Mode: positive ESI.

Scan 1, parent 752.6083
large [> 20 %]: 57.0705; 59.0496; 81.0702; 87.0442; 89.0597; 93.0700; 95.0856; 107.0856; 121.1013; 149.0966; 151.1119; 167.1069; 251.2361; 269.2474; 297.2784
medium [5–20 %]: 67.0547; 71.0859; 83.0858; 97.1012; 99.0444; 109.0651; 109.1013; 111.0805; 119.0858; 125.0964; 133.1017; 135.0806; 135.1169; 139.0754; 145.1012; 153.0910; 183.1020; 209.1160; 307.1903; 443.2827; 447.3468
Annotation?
By mass alone: 145.1012 C11H13+, 135.1169 C10H15+, 119.0858 C9H11+, 109.1013 C8H13+, 109.0651 C7H9O+, 107.0856 C8H11+, 99.0444 C5H7O2+, 97.1012 C7H13+, 95.0856 C7H11+, 93.0700 C7H9+, 89.0597 C4H9O2+, 87.0442 C4H7O2+, 83.0858 C6H11+, 81.0702 C6H9+, 71.0859 C5H11+, 67.0547 C5H7+, 59.0496 C3H7O+, 57.0705 C4H9+. Possible markers: 89.0597 (polyethylene glycol unit). It comes off at 6.6 min.

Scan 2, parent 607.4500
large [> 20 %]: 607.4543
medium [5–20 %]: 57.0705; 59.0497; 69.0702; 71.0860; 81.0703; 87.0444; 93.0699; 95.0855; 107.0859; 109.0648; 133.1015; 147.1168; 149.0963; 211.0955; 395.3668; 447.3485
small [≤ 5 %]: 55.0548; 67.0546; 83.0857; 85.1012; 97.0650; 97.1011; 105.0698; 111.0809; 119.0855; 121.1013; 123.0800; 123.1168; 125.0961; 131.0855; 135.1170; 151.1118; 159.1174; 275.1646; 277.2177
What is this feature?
Best ion formula, uncertain: C34H64NaO7+. It comes off at 6.6 min.
Annotated peaks: 607.4543 C34H64NaO7+ precursor; 277.2177 C18H29O2+; 275.1646 C17H23O3+; 159.1174 C12H15+; 151.1118 C10H15O+; 147.1168 C11H15+; 135.1170 C10H15+; 131.0855 C10H11+; 123.1168 C9H15+; 119.0855 C9H11+; 111.0809 C7H11O+; 109.0648 C7H9O+; 107.0859 C8H11+; 105.0698 C8H9+; 97.1011 C7H13+; 97.0650 C6H9O+; 95.0855 C7H11+; 93.0699 C7H9+; 87.0444 C4H7O2+; 85.1012 C6H13+; 83.0857 C6H11+; 81.0703 C6H9+; 71.0860 C5H11+; 69.0702 C5H9+; 67.0546 C5H7+; 59.0497 C3H7O+; 57.0705 C4H9+; 55.0548 C4H7+

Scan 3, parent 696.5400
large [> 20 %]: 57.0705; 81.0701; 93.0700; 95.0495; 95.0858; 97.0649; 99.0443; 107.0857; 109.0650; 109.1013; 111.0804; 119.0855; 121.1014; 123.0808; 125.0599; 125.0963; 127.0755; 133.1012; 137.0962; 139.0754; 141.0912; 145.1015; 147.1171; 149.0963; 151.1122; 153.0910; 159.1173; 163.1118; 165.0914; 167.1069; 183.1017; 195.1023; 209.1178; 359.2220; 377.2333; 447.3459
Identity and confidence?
Best ion formula, uncertain: C40H74NO8+. This scan alone may not settle the call. Confidence 0.61. It comes off at 6.5 min.
Annotated peaks: 447.3459 C28H47O4+; 377.2333 C22H33O5+; 359.2220 C22H31O4+; 209.1178 C12H17O3+; 195.1023 C11H15O3+; 183.1017 C10H15O3+; 167.1069 C10H15O2+; 165.0914 C10H13O2+; 163.1118 C11H15O+; 159.1173 C12H15+; 153.0910 C9H13O2+; 151.1122 C10H15O+; 147.1171 C11H15+; 145.1015 C11H13+; 141.0912 C8H13O2+; 139.0754 C8H11O2+; 137.0962 C9H13O+; 127.0755 C7H11O2+; 125.0599 C7H9O2+; 119.0855 C9H11+; 111.0804 C7H11O+; 109.1013 C8H13+; 109.0650 C7H9O+; 107.0857 C8H11+; 99.0443 C5H7O2+; 97.0649 C6H9O+; 95.0858 C7H11+; 95.0495 C6H7O+; 93.0700 C7H9+; 81.0701 C6H9+; 57.0705 C4H9+

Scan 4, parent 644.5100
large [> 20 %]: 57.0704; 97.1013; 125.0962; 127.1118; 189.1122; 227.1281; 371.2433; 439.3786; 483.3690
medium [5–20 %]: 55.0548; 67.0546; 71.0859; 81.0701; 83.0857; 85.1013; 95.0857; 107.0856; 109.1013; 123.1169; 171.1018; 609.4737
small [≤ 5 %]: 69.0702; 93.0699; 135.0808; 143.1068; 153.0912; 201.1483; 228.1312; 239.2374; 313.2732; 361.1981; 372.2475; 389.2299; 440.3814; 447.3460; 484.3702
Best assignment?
C36H70NO8+; most likely C36H66O8 as [M+NH4]+. No structure assigned. Confidence 1.00. It comes off at 6.6 min.
Annotated peaks: 609.4737 C36H65O7+; 483.3690 C28H51O6+; 439.3786 C27H51O4+; 371.2433 C20H35O6+; 239.2374 C16H31O+; 227.1281 C12H19O4+; 201.1483 C11H21O3+; 189.1122 C9H17O4+; 171.1018 C9H15O3+; 153.0912 C9H13O2+; 143.1068 C8H15O2+; 127.1118 C8H15O+; 123.1169 C9H15+; 109.1013 C8H13+; 107.0856 C8H11+; 97.1013 C7H13+; 95.0857 C7H11+; 85.1013 C6H13+; 83.0857 C6H11+; 81.0701 C6H9+; 71.0859 C5H11+; 69.0702 C5H9+; 67.0546 C5H7+; 57.0704 C4H9+; 55.0548 C4H7+

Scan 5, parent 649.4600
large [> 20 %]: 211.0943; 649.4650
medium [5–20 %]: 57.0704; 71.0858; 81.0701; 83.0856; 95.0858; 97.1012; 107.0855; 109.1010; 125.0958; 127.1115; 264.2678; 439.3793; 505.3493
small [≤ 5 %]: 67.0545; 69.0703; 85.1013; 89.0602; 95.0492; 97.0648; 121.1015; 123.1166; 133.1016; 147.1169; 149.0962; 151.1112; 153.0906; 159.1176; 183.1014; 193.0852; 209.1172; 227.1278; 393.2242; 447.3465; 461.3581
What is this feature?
Best ion formula, uncertain: C36H66NaO8+. It comes off at 6.6 min.
Annotated peaks: 649.4650 C36H66NaO8+ precursor; 505.3493 C28H50NaO6+; 461.3581 C27H50NaO4+; 439.3793 C27H51O4+; 393.2242 C20H34NaO6+; 227.1278 C12H19O4+; 211.0943 C9H16NaO4+; 209.1172 C12H17O3+; 193.0852 C11H13O3+; 183.1014 C10H15O3+; 159.1176 C12H15+; 153.0906 C9H13O2+; 151.1112 C10H15O+; 147.1169 C11H15+; 127.1115 C8H15O+; 123.1166 C9H15+; 109.1010 C8H13+; 107.0855 C8H11+; 97.1012 C7H13+; 97.0648 C6H9O+; 95.0858 C7H11+; 95.0492 C6H7O+; 85.1013 C6H13+; 83.0856 C6H11+; 81.0701 C6H9+; 71.0858 C5H11+; 69.0703 C5H9+; 67.0545 C5H7+; 57.0704 C4H9+

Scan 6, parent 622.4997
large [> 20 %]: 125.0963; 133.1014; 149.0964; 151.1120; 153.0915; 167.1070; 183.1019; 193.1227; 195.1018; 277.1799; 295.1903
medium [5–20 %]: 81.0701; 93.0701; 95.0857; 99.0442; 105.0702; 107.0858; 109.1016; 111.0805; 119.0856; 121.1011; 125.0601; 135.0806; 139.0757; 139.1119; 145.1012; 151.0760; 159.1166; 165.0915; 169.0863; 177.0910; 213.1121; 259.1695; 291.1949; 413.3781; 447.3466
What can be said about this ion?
By mass alone: 159.1166 C12H15+, 145.1012 C11H13+, 125.0601 C7H9O2+, 119.0856 C9H11+, 109.1016 C8H13+, 107.0858 C8H11+, 105.0702 C8H9+, 95.0857 C7H11+, 93.0701 C7H9+, 81.0701 C6H9+. It comes off at 6.5 min.

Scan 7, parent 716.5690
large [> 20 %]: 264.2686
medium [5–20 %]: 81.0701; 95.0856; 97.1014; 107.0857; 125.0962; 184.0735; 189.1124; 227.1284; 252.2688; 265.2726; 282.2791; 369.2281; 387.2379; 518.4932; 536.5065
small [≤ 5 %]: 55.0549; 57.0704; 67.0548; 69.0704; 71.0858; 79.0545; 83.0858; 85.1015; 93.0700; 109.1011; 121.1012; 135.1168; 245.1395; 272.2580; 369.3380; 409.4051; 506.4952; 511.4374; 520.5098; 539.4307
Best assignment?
Likely the lipid HexCer 34:1;O3 (C40H77NO9, [M+H]+). Confidence 0.70. It comes off at 6.6 min.
Annotated peaks: 536.5065 C34H66NO3+; 518.4932 C34H64NO2+; 387.2379 C20H35O7+; 369.2281 C20H33O6+; 282.2791 C18H36NO+; 264.2686 C18H34N+; 252.2688 C17H34N+; 227.1284 C12H19O4+; 189.1124 C9H17O4+; 107.0857 C8H11+; 97.1014 C7H13+; 95.0856 C7H11+; 83.0858 C6H11+; 81.0701 C6H9+; 57.0704 C4H9+

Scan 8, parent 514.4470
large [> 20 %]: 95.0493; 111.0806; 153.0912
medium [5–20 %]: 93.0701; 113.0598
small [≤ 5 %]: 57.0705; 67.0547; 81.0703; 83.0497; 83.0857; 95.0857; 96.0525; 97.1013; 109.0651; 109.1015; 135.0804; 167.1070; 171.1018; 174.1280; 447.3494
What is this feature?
Ranked ion formulas (unconfirmed): C30H60NO5+, score 0.79. If C30H60NO5+: main product ions: 153.0912 C9H13O2+, 113.0598 C6H9O2+, 111.0806 C7H11O+, 95.0493 C6H7O+, 93.0701 C7H9+. It comes off at 6.5 min.

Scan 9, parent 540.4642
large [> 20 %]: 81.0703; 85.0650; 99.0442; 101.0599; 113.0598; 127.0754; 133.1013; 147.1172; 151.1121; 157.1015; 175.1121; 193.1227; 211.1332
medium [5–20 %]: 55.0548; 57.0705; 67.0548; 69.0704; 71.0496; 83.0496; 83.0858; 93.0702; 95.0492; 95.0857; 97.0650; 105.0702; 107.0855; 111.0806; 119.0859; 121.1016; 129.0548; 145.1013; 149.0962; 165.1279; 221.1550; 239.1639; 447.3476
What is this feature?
Best ion formula, uncertain: C32H62NO5+. Confidence 0.58. It comes off at 6.6 min.
Annotated peaks: 239.1639 C14H23O3+; 221.1550 C14H21O2+; 211.1332 C12H19O3+; 193.1227 C12H17O2+; 175.1121 C12H15O+; 165.1279 C11H17O+; 157.1015 C12H13+; 151.1121 C10H15O+; 147.1172 C11H15+; 145.1013 C11H13+; 129.0548 C6H9O3+; 127.0754 C7H11O2+; 119.0859 C9H11+; 113.0598 C6H9O2+; 111.0806 C7H11O+; 107.0855 C8H11+; 105.0702 C8H9+; 101.0599 C5H9O2+; 99.0442 C5H7O2+; 97.0650 C6H9O+; 95.0857 C7H11+; 95.0492 C6H7O+; 93.0702 C7H9+; 85.0650 C5H9O+; 83.0858 C6H11+; 83.0496 C5H7O+; 81.0703 C6H9+; 71.0496 C4H7O+; 69.0704 C5H9+; 67.0548 C5H7+; 57.0705 C4H9+; 55.0548 C4H7+

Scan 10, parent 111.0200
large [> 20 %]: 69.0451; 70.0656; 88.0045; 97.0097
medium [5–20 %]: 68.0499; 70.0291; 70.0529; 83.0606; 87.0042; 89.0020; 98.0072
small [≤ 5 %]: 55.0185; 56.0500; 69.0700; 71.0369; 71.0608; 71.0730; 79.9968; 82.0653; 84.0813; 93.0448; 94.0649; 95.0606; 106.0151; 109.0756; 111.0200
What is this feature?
No confident match or formula. It comes off at 6.5 min.

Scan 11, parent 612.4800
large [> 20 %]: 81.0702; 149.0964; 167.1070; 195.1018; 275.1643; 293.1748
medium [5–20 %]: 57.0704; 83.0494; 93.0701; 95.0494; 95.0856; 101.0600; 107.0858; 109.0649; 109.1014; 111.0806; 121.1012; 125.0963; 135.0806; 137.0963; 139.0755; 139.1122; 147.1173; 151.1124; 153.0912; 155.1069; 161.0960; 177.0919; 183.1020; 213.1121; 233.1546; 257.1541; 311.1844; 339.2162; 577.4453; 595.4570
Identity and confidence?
By mass alone: 151.1124 C10H15O+, 147.1173 C11H15+, 139.1122 C9H15O+, 109.1014 C8H13+, 107.0858 C8H11+, 95.0856 C7H11+, 93.0701 C7H9+, 81.0702 C6H9+, 57.0704 C4H9+. Ranked ion formulas (unconfirmed): C35H66NO7+, score 0.40. It comes off at 6.6 min.

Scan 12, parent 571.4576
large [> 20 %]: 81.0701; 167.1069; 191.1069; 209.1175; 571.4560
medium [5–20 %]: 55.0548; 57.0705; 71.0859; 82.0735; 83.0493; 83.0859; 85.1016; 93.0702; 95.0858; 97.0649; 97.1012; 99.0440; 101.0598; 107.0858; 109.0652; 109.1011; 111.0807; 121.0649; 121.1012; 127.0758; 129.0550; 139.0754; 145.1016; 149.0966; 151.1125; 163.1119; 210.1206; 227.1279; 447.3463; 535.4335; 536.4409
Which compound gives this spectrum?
Ranked ion formulas (unconfirmed): C33H63O7+, score 0.65. If right, neutral C33H62O7, [M+H]+. If C33H63O7+: main product ions: 535.4335 C33H59O5+, 227.1279 C12H19O4+, 209.1175 C12H17O3+, 191.1069 C12H15O2+, 167.1069 C10H15O2+, 163.1119 C11H15O+, 151.1125 C10H15O+, 145.1016 C11H13+, 139.0754 C8H11O2+, 129.0550 C6H9O3+, 127.0758 C7H11O2+, 121.0649 C8H9O+, 111.0807 C7H11O+, 109.1011 C8H13+, 109.0652 C7H9O+, 107.0858 C8H11+, 101.0598 C5H9O2+, 99.0440 C5H7O2+, 97.1012 C7H13+, 97.0649 C6H9O+, 95.0858 C7H11+, 93.0702 C7H9+, 85.1016 C6H13+, 83.0859 C6H11+, 83.0493 C5H7O+, 81.0701 C6H9+, 71.0859 C5H11+, 57.0705 C4H9+, 55.0548 C4H7+. It comes off at 6.5 min.

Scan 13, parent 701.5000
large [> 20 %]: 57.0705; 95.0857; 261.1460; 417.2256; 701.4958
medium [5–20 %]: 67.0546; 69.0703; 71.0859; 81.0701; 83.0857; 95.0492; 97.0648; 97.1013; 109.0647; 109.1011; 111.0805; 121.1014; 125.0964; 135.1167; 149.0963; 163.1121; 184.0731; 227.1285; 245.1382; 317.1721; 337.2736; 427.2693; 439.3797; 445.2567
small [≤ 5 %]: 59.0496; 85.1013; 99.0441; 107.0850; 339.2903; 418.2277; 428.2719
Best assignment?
By mass alone: 135.1167 C10H15+, 109.1011 C8H13+, 107.0850 C8H11+, 97.1013 C7H13+, 95.0857 C7H11+, 85.1013 C6H13+, 83.0857 C6H11+, 81.0701 C6H9+, 71.0859 C5H11+, 69.0703 C5H9+, 67.0546 C5H7+, 59.0496 C3H7O+, 57.0705 C4H9+. It comes off at 6.5 min.

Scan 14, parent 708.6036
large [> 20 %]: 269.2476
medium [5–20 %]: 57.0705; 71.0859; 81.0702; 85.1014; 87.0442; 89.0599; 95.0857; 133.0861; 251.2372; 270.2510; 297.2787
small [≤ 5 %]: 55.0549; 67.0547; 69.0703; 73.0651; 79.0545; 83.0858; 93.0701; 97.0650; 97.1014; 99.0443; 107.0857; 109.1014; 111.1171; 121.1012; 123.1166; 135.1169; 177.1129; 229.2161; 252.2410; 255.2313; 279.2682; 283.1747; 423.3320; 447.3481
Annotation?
By mass alone: 95.0857 C7H11+, 89.0599 C4H9O2+, 87.0442 C4H7O2+, 85.1014 C6H13+, 81.0702 C6H9+, 71.0859 C5H11+, 57.0705 C4H9+. Possible markers: 89.0599 (polyethylene glycol unit). Ranked ion formulas (unconfirmed): C43H83NO4P+, score 0.14. It comes off at 6.6 min.

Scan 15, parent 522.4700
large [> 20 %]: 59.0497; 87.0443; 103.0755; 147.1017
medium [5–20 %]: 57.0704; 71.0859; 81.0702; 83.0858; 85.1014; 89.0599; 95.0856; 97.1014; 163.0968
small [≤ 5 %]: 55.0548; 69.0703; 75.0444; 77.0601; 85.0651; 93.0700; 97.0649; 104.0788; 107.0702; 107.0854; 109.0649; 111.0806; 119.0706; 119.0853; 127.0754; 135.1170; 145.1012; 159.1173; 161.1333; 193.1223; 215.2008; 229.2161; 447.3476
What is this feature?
By mass alone: 97.1014 C7H13+, 95.0856 C7H11+, 89.0599 C4H9O2+, 87.0443 C4H7O2+, 85.1014 C6H13+, 83.0858 C6H11+, 81.0702 C6H9+, 71.0859 C5H11+, 59.0497 C3H7O+, 57.0704 C4H9+. It comes off at 6.6 min.

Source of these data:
Species: Homo sapiens
Acquired on: Q Exactive
Extract: ethanol-water (9:1)
Material: oral cavity
Method: C18 positive ESI, Q Exactive
Clinical group: healthy
Dataset: Amerindians UrbanizationGradient
MassIVE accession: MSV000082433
